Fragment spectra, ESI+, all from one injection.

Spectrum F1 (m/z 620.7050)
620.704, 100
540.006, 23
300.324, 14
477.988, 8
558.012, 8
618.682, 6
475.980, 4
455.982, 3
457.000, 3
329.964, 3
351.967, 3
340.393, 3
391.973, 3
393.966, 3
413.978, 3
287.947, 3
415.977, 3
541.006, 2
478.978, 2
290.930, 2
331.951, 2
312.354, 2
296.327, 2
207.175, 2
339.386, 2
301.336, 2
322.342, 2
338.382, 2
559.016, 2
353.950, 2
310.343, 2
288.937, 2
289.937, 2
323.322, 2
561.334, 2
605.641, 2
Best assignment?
Reads as inorganic or metal-containing ion. A better scan would help confirm this. Observed at 631 s.

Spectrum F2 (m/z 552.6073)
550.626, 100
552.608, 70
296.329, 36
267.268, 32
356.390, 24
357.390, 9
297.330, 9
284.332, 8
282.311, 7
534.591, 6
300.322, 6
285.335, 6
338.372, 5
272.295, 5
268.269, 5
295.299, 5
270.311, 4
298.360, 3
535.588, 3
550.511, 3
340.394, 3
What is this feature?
Ion formula probably C37H78NO+. Observed at 634 s.

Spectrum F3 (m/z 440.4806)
300.327, 100 "C19H42NO+"
282.315, 75 "C19H40N+"
286.310, 61 "C18H40NO+"
438.506, 44
301.329, 20
338.371, 20
352.388, 17
283.316, 14
384.412, 14
354.369, 13
328.352, 12
323.334, 9
186.222, 9 "C12H28N+"
287.324, 9
153.026, 8
210.080, 8
226.256, 8
318.329, 7
353.393, 7
422.468, 7
437.485, 7
243.124, 7
312.365, 7
370.374, 7
394.429, 7
423.478, 7
166.090, 6
268.326, 6
296.331, 6 "C20H42N+"
181.083, 6
352.354, 6
284.327, 6
261.013, 6
394.363, 6
343.293, 5
254.289, 5
Which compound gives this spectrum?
Ion formula probably C29H62NO+. Observed at 634 s.

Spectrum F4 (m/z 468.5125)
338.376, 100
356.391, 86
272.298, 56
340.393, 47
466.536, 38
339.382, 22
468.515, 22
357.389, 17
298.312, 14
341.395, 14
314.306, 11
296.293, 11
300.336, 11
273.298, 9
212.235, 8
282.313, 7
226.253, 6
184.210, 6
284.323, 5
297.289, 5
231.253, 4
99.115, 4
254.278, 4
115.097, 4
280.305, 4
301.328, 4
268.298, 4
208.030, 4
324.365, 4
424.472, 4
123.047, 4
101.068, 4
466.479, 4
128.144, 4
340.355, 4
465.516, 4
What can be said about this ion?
Ion formula probably C31H66NO+. Observed at 636 s.

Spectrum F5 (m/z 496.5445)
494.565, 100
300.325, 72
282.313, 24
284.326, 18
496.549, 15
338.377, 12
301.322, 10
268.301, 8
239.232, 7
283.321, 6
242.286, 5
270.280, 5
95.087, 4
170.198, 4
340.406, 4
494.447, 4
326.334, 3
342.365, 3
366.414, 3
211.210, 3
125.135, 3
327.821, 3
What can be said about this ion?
Ion formula probably C33H70NO+. A better scan would help confirm this. Observed at 637 s.

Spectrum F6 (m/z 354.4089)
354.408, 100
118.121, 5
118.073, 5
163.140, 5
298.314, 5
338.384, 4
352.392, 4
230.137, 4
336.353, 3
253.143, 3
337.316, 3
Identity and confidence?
Ion formula probably C24H52N+. Observed at 637 s.

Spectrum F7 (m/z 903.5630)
520.243, 100 "C29H34N3O6+"
606.282, 82 "C36H38N4O5+•"
903.568, 62 "C55H75N4O7+ precursor"
521.250, 35
519.236, 28 "C29H33N3O6+•"
607.286, 27
548.280, 24 "C36H38NO4+"
492.244, 21 "C35H30N3+"
461.230, 20 "C24H33N2O7+"
460.226, 20
575.261, 17 "C32H37N3O7+•"
635.295, 14
593.279, 12 "C35H37N4O5+"
886.551, 11
505.225, 11
493.260, 11
547.267, 10 "C31H37N3O6+•"
887.557, 10
578.288, 10
549.277, 9 "C35H37N2O4+"
522.251, 9
515.239, 9
533.250, 8
703.333, 7
885.553, 7 "C55H73N4O6+ (H2O lost)"
576.275, 7
459.211, 6 "C36H27+"
594.272, 6
473.234, 6
608.296, 5
545.248, 5
592.258, 4
516.240, 4
550.280, 4
506.208, 4 "C31H28N3O4+"
826.534, 4 "C50H72N3O7+ (C5H3N lost)"
What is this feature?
Ion formula probably C55H75N4O7+. The call may need more than this one scan. Observed at 639 s.

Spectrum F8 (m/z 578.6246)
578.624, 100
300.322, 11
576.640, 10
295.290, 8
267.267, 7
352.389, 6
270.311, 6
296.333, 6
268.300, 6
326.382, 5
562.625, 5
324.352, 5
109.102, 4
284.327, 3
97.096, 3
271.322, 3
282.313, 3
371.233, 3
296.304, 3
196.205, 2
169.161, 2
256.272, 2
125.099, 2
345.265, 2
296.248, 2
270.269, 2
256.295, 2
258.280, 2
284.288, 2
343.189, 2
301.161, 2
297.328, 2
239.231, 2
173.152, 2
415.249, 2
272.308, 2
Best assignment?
Ion formula probably C39H80NO+. A better scan would help confirm this. Observed at 640 s.

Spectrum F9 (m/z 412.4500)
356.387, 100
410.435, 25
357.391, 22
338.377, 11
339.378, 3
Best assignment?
Ion formula C27H58NO+; adduct and structure open. A better scan would help confirm this. Observed at 642 s.

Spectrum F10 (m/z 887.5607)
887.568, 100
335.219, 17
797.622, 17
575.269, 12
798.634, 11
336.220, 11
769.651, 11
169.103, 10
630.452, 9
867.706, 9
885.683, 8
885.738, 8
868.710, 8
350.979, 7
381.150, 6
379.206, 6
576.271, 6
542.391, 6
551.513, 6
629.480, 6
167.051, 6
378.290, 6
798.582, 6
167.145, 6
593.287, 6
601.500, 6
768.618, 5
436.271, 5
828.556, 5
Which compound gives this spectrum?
Ion formula probably C55H75N4O6+. A better scan would help confirm this. Observed at 649 s.

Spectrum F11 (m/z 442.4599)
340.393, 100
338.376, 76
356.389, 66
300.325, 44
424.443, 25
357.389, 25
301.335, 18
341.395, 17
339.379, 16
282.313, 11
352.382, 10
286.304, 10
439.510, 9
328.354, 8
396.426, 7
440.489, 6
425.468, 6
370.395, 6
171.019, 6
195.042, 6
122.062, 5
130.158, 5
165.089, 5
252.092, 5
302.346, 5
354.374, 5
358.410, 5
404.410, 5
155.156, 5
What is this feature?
Ion formula probably C28H60NO2+. A better scan would help confirm this. Observed at 650 s.

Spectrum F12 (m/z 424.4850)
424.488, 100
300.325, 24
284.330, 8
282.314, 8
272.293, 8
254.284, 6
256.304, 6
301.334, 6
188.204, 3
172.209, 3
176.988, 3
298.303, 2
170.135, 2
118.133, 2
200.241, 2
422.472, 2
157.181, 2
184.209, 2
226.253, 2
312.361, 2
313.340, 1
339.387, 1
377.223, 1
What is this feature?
Ion formula probably C29H62N+. A better scan would help confirm this. Observed at 656 s.

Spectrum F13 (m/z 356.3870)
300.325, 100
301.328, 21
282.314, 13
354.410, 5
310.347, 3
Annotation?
Ion formula probably C23H50NO+. May be an in-source fragment. Observed at 657 s.

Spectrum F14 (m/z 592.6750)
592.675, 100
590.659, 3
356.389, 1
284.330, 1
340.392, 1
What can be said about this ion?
Ion formula probably C41H86N+. Observed at 660 s.

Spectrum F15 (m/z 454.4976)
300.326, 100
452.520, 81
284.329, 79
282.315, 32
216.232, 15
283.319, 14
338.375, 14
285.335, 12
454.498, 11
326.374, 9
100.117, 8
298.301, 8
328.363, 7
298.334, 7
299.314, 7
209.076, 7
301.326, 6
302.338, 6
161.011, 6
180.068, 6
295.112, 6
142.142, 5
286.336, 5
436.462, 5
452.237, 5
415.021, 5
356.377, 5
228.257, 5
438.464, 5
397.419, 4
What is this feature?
Ion formula probably C30H64NO+. A better scan would help confirm this. Observed at 662 s.

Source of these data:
Organism or sample type: Trachymyrmex septentrionalis fungus garden with fungus
Instrument: maXis
Study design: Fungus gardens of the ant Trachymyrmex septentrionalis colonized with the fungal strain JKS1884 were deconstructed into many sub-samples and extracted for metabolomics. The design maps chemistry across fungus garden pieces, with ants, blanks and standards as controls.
Extract: dichloromethane-methanol 2:1
Material: fungus garden
Strain: JKS1884
Method: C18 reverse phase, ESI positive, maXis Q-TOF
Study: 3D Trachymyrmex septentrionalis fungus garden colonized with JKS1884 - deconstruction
